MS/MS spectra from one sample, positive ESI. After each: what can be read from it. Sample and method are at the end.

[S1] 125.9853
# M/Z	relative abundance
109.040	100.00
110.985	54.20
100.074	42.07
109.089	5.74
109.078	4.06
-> Likely inorganic or metal-containing ion. A better scan would help confirm this. (p = 0.76). RT = 478 s

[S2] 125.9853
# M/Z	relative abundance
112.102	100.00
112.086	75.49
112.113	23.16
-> Likely inorganic or metal-containing ion. A better scan would help confirm this. (p = 0.74). RT = 531 s

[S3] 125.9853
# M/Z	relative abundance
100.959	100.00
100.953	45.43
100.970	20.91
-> Likely inorganic or metal-containing ion. A better scan would help confirm this. (p = 0.69). RT = 533 s

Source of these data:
Study organism: Environmental
Acquired on: Agilent 6545 LC/Q-TOF
Study design: Ex vivo communities derived from human microbiome samples were incubated with a range of drugs to study microbial drug metabolism. Runs cover drug incubations in several donor communities and in GAM medium with each drug.
Material: ex vivo human gut microbiome community
Project: Drug metabolism by the human gut microbiome
